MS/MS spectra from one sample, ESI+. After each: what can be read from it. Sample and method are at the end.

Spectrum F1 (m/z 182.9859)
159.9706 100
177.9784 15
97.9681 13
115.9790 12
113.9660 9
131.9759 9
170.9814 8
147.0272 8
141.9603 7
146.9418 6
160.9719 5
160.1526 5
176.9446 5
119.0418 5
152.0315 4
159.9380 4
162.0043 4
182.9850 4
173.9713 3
Likely inorganic or metal-containing ion. Retention time: 2.4 min.

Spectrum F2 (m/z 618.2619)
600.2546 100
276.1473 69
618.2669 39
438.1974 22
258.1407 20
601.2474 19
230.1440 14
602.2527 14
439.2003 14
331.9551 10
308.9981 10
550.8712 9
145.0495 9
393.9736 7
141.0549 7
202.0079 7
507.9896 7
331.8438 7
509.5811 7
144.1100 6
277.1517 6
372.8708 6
C24H44NO17+; most likely C24H43NO17 as [M+H]+. No structure assigned. A better scan would help confirm this. Retention time: 1.8 min.
Peak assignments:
  618.2669 C24H44NO17+ (precursor)
  600.2546 C24H42NO16+ loss of H2O
  439.2003 C22H31O9+
  438.1974 C18H32NO11+
  258.1407 C20H18+•
  145.0495 C6H9O4+
  141.0549 C7H9O3+

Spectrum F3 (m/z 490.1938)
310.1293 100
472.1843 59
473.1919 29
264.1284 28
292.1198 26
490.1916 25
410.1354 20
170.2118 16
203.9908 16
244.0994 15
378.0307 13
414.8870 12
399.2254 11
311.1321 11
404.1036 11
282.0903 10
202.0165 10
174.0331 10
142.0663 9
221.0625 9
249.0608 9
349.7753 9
Tentative composition C21H32NO12+. Retention time: 2.2 min.
Peak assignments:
  490.1916 C21H32NO12+ (precursor)
  473.1919 C21H31NO11+•
  472.1843 C21H30NO11+ loss of H2O
  310.1293 C15H20NO6+
  292.1198 C15H18NO5+
  249.0608 C9H13O8+
  203.9908 C6H4O8+•
  142.0663 C10H8N+

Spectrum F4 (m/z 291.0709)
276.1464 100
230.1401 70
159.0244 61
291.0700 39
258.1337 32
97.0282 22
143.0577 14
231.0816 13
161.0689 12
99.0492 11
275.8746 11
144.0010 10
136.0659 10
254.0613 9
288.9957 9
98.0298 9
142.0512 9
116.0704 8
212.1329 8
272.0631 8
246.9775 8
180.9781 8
Tentative composition C10H12N4NaO5+. A better scan would help confirm this. Some main peaks are unassigned, so the spectrum may be mixed. Retention time: 0.8 min.

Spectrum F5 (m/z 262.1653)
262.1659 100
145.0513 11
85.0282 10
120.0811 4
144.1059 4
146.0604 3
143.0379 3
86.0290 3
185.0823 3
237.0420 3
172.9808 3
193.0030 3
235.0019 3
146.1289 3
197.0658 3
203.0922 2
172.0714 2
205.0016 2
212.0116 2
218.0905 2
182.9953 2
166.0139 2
Tentative composition C12H24NO5+. The call may need more than this one scan. Retention time: 1.1 min.

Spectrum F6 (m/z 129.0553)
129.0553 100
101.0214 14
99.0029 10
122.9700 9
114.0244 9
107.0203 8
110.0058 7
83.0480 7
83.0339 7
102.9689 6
Tentative composition C6H9O3+. Retention time: 2.0 min.

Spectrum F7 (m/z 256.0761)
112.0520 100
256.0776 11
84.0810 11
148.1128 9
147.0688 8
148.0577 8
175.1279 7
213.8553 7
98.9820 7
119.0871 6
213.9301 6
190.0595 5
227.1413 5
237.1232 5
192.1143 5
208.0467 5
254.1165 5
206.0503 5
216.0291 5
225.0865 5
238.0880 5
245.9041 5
Low-mass fragments fit 148.1128 C10H14N+, 84.0810 C5H10N+. Retention time: 2.6 min.

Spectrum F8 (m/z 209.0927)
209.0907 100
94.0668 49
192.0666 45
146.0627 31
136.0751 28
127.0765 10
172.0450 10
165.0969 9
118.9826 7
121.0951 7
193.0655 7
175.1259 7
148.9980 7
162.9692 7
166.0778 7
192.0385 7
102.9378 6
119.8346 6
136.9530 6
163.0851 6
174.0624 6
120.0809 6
Neutral losses: NH3 to 192.0666. Low-mass fragments fit 127.0765 C7H11O2+, 120.0809 C8H10N+. Retention time: 1.0 min.

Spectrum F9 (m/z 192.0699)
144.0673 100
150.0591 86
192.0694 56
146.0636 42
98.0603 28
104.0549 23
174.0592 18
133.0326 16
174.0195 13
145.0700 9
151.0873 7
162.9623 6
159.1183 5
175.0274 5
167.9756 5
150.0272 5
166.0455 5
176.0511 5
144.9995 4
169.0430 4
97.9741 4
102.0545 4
Tentative composition C7H14NO3S+. The call may need more than this one scan. Retention time: 2.7 min.
Peak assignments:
  192.0694 C7H14NO3S+ (precursor)
  174.0592 C7H12NO2S+ loss of H2O
  150.0591 C5H12NO2S+ loss of C2H2O
  146.0636 C6H12NOS+ loss of CH2O2
  133.0326 C5H9O2S+ loss of C2H5NO
  98.0603 C5H8NO+ loss of C2H6O2S

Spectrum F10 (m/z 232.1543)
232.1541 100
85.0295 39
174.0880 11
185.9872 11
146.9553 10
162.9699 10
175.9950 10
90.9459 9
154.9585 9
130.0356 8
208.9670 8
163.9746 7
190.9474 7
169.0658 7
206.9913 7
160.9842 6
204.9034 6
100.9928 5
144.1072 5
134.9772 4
Tentative composition C11H22NO4+. Retention time: 1.1 min.

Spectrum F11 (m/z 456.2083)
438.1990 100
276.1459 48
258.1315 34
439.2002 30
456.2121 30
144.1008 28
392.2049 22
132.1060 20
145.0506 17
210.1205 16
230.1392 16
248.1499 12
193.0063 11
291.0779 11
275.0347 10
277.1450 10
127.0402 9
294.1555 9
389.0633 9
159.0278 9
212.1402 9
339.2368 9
Tentative composition C18H34NO12+. Retention time: 0.8 min.
Ranked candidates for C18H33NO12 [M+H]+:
  CC(C)CC(NCC1(O)OCC(O)C(OC2OC(CO)C(O)C(O)C2O)C1O)C(=O)O: 7%
  CC(C)CC(NCC1(O)OC(CO)C(OC2OC(CO)C(O)C(O)C2O)C1O)C(=O)O: 3%
  something else: 90%
Peak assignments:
  456.2121 C18H34NO12+ (precursor)
  438.1990 C18H32NO11+ loss of H2O
  294.1555 C12H24NO7+
  277.1450 C16H21O4+
  276.1459 C12H22NO6+
  248.1499 C11H22NO5+
  230.1392 C11H20NO4+
  145.0506 C6H9O4+
  127.0402 C6H7O3+

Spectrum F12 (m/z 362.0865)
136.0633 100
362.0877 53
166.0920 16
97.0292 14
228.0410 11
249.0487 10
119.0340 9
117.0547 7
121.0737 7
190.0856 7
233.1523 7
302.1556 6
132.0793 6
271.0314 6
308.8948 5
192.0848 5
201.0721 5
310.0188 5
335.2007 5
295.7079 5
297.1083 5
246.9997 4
C11H17N5O7P+; most likely C11H16N5O7P as [M+H]+. No structure assigned. A better scan would help confirm this. Retention time: 0.9 min.
Ranked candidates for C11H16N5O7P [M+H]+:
  COP(=O)(O)OCC1OC(n2cnc3c(N)ncnc32)C(O)C1O: 15%
  something else: 85%
Peak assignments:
  362.0877 C11H17N5O7P+ (precursor)
  119.0340 C4H7O4+
  117.0547 C5H9O3+
  97.0292 C5H5O2+

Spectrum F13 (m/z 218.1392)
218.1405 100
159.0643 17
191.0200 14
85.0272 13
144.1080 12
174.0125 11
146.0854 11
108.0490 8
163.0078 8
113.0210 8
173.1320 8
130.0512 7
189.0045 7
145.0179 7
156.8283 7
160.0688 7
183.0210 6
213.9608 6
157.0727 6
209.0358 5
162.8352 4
Ion formula C10H20NO4+; adduct and structure open. A better scan would help confirm this. Retention time: 0.6 min.

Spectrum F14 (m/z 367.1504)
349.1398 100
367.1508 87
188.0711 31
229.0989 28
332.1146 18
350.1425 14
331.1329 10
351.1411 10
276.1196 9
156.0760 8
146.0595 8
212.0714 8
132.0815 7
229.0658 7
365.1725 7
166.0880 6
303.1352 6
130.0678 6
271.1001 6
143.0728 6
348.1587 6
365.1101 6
[M+H]+ of C17H22N2O7; a weak lead is 1-beta-D-Glucopyranosyl-L-tryptophan, NC(Cc1cn(C2OC(CO)C(O)C(O)C2O)c2ccccc12)C(=O)O or something close to it. A better scan would help confirm this. Retention time: 2.6 min.
Ranked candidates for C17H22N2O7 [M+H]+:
  1-beta-D-Glucopyranosyl-L-tryptophan, NC(Cc1cn(C2OC(CO)C(O)C(O)C2O)c2ccccc12)C(=O)O: 10%
  Tryptophan 2-C-mannoside, NC(Cc1c(C2OC(CO)C(O)C(O)C2O)[nH]c2ccccc12)C(=O)O: 9%
  something else: 81%
Peak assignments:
  367.1508 C17H23N2O7+ (precursor)
  349.1398 C17H21N2O6+ loss of H2O
  332.1146 C17H18NO6+ loss of H2O + NH3
  303.1352 C16H19N2O4+ loss of CH2O2 + H2O
  229.0989 C13H13N2O2+
  188.0711 C11H10NO2+
  166.0880 C9H12NO2+
  132.0815 C9H10N+

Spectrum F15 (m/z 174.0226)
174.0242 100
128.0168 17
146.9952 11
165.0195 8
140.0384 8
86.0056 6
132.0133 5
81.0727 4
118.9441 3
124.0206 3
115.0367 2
C6H8NO3S+; most likely C6H7NO3S as [M+H]+. No structure assigned. Retention time: 2.5 min.

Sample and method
Sample origin: Mus musculus
Mass spectrometer: Bruker impact HD (Q-TOF)
This injection: material: placenta; time: embryonic day 17.5
Dataset: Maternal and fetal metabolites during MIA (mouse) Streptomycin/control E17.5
